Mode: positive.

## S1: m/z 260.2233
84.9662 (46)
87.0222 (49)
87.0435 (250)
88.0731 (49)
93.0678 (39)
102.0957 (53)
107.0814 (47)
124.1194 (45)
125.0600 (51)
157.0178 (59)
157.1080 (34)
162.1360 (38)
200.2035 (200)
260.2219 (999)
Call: Tentative composition C14H30NO3+. A better scan would help confirm this. Elutes at 2.9 min.
Peak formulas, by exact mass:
87.0435 = C4H7O2+
125.0600 = C7H9O2+
200.2035 = C12H26NO+ (C2H4O2 lost)
260.2219 = C14H30NO3+ precursor
Candidates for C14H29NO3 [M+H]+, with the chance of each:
10% CCCCCCCCCCN(CCO)CC(=O)O (in silico)
90% other

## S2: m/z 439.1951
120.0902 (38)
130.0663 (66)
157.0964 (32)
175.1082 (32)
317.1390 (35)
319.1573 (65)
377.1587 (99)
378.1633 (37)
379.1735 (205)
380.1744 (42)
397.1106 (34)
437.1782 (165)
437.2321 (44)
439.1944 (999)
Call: The ion is C20H32NaO9+. A better scan would help confirm this. Elutes at 3.1 min.

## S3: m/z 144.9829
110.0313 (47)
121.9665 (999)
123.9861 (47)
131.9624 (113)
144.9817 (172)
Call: Tentative composition C5H2N2NaS+. A better scan would help confirm this. Much of the strong signal is not assigned to this ion. Elutes at 3.1 min.

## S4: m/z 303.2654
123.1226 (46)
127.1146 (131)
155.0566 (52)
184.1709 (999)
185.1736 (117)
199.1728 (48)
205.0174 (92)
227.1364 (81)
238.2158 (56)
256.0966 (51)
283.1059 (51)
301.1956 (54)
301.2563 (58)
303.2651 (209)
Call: Likely formula C16H35N2O3 ([M]+, ion C16H35N2O3+). A better scan would help confirm this. Elutes at 2.8 min.
Peak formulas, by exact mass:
184.1709 = C11H22NO+
238.2158 = C15H28NO+ (CH7NO2 lost)
303.2651 = C16H35N2O3+ precursor
Candidates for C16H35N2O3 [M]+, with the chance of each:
36% CCCCCCCC(=O)NCCC[N+](C)(C)CC(O)CO
64% other

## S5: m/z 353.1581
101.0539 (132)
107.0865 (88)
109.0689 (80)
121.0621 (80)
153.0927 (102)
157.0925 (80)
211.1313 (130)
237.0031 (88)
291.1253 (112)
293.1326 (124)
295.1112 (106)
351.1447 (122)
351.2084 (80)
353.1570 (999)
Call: Tentative composition C16H26NaO7+. A better scan would help confirm this. Elutes at 2.9 min.

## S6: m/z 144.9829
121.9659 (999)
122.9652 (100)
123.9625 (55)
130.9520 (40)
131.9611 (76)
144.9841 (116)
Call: Tentative composition C5H2N2NaS+. A better scan would help confirm this. Much of the strong signal is not assigned to this ion. Elutes at 2.9 min.

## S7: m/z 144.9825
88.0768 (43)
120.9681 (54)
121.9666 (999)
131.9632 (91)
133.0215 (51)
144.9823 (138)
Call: Tentative composition C5H2N2NaS+. A better scan would help confirm this. Much of the strong signal is not assigned to this ion. Elutes at 2.9 min.

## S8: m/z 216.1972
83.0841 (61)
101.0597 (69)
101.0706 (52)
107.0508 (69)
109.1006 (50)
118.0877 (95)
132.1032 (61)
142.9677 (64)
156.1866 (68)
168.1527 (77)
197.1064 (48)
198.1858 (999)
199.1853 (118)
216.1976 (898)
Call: Tentative composition C12H26NO2+. Elutes at 2.8 min.
Peak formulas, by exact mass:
83.0841 = C6H11+
101.0597 = C5H9O2+
109.1006 = C8H13+
118.0877 = C5H12NO2+ (C7H14 lost)
132.1032 = C6H14NO2+ (C6H12 lost)
198.1858 = C12H24NO+ (H2O lost)
216.1976 = C12H26NO2+ precursor

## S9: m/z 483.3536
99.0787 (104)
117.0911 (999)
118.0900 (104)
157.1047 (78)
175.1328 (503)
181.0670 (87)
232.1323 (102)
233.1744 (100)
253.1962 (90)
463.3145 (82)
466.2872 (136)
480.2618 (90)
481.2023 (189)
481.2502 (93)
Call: Likely PPG (8), CC(O)COC(C)COC(C)COC(C)COC(C)COC(C)COC(C)COC(C)CO (C24H50O9, [M+H]+). Class: Organooxygen compounds. Elutes at 3.0 min.
Peak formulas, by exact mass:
117.0911 = C6H13O2+
175.1328 = C9H19O3+
233.1744 = C12H25O4+
253.1962 = C19H25+
Candidates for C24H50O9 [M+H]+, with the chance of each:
82% PPG (8), CC(O)COC(C)COC(C)COC(C)COC(C)COC(C)COC(C)COC(C)CO
18% other

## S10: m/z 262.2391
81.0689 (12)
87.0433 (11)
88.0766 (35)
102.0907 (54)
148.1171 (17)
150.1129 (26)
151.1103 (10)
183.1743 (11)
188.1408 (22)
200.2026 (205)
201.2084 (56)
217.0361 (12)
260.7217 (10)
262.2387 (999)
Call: Likely 2-[2-(2-hydroxyethoxy)ethyl-octylamino]ethanol, CCCCCCCCN(CCO)CCOCCO (C14H31NO3, [M+H]+). Class: Organonitrogen compounds. Elutes at 2.8 min.
Peak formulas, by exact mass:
81.0689 = C6H9+
87.0433 = C4H7O2+
88.0766 = C4H10NO+
102.0907 = C5H12NO+
150.1129 = C6H16NO3+ from *N(CCO)CCOCCO
183.1743 = C12H23O+ (C2H9NO2 lost)
200.2026 = C12H26NO+ from *CCN(CCO)CCCCCCCC
262.2387 = C14H32NO3+ precursor
Candidates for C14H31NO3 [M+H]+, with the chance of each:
71% 2-[2-(2-hydroxyethoxy)ethyl-octylamino]ethanol, CCCCCCCCN(CCO)CCOCCO
29% other

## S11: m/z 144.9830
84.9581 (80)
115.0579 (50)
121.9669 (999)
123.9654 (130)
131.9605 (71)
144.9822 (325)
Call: Tentative composition C5H2N2NaS+. A better scan would help confirm this. Much of the strong signal is not assigned to this ion. Elutes at 2.9 min.

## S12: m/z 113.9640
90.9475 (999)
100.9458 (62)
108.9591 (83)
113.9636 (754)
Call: Likely inorganic or metal-containing ion. Elutes at 2.8 min.

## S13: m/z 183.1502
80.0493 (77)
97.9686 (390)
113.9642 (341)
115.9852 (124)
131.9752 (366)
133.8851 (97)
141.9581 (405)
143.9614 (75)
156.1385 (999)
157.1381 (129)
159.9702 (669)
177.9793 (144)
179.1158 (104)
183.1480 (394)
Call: Likely formula C10H18N2O ([M+H]+, ion C10H19N2O+). Much of the strong signal is not assigned to this ion. Elutes at 2.7 min.

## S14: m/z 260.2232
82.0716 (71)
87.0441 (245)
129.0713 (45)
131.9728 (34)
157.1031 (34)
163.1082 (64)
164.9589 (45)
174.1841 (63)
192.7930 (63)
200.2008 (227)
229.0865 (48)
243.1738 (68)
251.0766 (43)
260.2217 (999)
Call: The ion is C14H30NO3+. A better scan would help confirm this. Elutes at 3.0 min.
Peak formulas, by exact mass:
87.0441 = C4H7O2+
174.1841 = C10H24NO+ (C4H6O2 lost)
200.2008 = C12H26NO+ (C2H4O2 lost)
260.2217 = C14H30NO3+ precursor
Candidates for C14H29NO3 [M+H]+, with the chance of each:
10% CCCCCCCCCCN(CCO)CC(=O)O (in silico)
90% other

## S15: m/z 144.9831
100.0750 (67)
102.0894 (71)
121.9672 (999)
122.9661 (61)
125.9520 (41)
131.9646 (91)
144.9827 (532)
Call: Tentative composition C5H2N2NaS+. A better scan would help confirm this. Elutes at 3.0 min.

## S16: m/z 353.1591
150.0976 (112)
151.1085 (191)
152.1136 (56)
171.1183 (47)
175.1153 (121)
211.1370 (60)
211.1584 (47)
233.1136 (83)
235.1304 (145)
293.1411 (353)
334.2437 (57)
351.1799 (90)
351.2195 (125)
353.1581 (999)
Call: Tentative composition C18H25O7+. A better scan would help confirm this. Elutes at 3.0 min.

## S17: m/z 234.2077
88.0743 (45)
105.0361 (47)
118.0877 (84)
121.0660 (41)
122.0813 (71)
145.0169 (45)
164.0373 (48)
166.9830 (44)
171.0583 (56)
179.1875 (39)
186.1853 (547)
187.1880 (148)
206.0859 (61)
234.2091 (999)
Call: Tentative composition C12H28NO3+. A better scan would help confirm this. Elutes at 2.8 min.
Peak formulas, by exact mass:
88.0743 = C4H10NO+
118.0877 = C5H12NO2+
122.0813 = C4H12NO3+
186.1853 = C11H24NO+ (CH4O2 lost)
234.2091 = C12H28NO3+ precursor

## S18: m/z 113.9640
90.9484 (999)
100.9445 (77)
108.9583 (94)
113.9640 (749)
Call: Likely inorganic or metal-containing ion. Elutes at 2.8 min.

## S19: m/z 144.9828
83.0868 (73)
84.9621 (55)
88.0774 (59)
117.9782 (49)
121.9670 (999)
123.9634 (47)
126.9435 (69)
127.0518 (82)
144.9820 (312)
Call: Tentative composition C5H2N2NaS+. A better scan would help confirm this. Elutes at 2.9 min.

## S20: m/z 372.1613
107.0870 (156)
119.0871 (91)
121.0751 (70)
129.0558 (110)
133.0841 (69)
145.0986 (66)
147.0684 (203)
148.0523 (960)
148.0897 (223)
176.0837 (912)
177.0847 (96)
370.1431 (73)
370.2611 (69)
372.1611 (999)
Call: Tentatively Trazodone, O=c1n(CCCN2CCN(c3cccc(Cl)c3)CC2)nc2ccccn12 (C19H22ClN5O, [M+H]+). Elutes at 2.8 min.
Peak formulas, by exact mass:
107.0870 = C8H11+
119.0871 = C9H11+
121.0751 = C7H9N2+
148.0897 = C7H15ClN+
372.1611 = C19H23ClN5O+ precursor
Candidates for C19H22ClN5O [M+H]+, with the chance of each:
58% Trazodone, O=c1n(CCCN2CCN(c3cccc(Cl)c3)CC2)nc2ccccn12
5% O=c1n(CCCN2CCN(c3ccc(Cl)cc3)CC2)nc2ccccn12
37% other

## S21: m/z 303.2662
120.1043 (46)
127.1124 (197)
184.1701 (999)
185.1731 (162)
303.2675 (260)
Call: Likely formula C16H35N2O3 ([M]+, ion C16H35N2O3+). Elutes at 2.7 min.
Peak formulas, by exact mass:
127.1124 = C8H15O+
184.1701 = C11H22NO+
303.2675 = C16H35N2O3+ precursor
Candidates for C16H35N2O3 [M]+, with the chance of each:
51% CCCCCCCC(=O)NCCC[N+](C)(C)CC(O)CO
49% other

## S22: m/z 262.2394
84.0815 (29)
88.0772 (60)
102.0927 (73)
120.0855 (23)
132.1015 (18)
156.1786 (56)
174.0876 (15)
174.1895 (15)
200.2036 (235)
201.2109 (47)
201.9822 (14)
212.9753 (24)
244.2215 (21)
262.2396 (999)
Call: Likely formula C14H31NO3 ([M+H]+, ion C14H32NO3+). A better scan would help confirm this. Elutes at 2.8 min.
Peak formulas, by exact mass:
84.0815 = C5H10N+
88.0772 = C4H10NO+
102.0927 = C5H12NO+
132.1015 = C6H14NO2+
200.2036 = C12H26NO+ (C2H6O2 lost)
262.2396 = C14H32NO3+ precursor

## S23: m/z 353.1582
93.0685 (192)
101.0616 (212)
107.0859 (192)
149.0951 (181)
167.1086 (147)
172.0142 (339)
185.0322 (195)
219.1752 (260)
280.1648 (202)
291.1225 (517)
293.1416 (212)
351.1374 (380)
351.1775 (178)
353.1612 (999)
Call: Tentative composition C16H26NaO7+. A better scan would help confirm this. Elutes at 2.9 min.

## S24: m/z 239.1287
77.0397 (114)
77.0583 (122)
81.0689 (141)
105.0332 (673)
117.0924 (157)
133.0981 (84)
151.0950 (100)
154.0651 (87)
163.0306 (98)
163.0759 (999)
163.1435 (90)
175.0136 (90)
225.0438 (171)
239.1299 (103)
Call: Likely formula C13H18O4 ([M+H]+, ion C13H19O4+). Elutes at 3.1 min.
Peak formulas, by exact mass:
77.0397 = C6H5+
77.0583 = C3H9O2+
81.0689 = C6H9+
105.0332 = C7H5O+
117.0924 = C6H13O2+
163.0759 = C10H11O2+ (C3H8O2 lost)
239.1299 = C13H19O4+ precursor
Candidates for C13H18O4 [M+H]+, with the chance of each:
17% 3-(3-hydroxypropoxy)propyl benzoate, O=C(OCCCOCCCO)c1ccccc1
9% 1-(2-hydroxypropoxy)propan-2-yl benzoate, CC(O)COCC(C)OC(=O)c1ccccc1
7% 1-(1-hydroxypropan-2-yloxy)propan-2-yl benzoate, CC(CO)OCC(C)OC(=O)c1ccccc1
6% 2-(2-hydroxypropoxy)propyl benzoate, CC(O)COC(C)COC(=O)c1ccccc1
61% other

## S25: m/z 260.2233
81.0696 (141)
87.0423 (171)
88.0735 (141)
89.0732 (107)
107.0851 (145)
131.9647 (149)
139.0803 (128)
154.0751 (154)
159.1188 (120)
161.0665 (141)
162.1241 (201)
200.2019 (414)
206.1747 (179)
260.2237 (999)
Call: Tentative composition C14H30NO3+. A better scan would help confirm this. Elutes at 3.0 min.

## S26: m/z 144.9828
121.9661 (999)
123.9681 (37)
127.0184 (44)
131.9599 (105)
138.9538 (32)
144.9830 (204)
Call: Tentative composition C5H2N2NaS+. A better scan would help confirm this. Much of the strong signal is not assigned to this ion. Elutes at 3.0 min.

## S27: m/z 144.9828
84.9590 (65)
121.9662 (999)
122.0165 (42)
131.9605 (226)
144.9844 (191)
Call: Tentative composition C5H2N2NaS+. A better scan would help confirm this. Much of the strong signal is not assigned to this ion. Elutes at 2.8 min.

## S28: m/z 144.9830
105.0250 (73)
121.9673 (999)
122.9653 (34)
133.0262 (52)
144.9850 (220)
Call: Tentative composition C5H2N2NaS+. A better scan would help confirm this. Much of the strong signal is not assigned to this ion. Elutes at 3.0 min.

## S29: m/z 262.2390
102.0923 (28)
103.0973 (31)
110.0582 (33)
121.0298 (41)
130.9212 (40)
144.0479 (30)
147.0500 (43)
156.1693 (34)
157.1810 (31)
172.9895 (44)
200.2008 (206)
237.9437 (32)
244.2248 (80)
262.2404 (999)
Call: Tentative composition C14H32NO3+. A better scan would help confirm this. Elutes at 2.8 min.

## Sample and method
Organism or sample type: Homo sapiens
MS platform: maXis
Study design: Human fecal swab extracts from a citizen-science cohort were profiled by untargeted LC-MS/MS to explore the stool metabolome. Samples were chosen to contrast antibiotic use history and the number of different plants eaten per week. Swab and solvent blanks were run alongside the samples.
Extract: 90% ethanol
Material: feces (swab extract)
Dataset: AMG 500 09202016
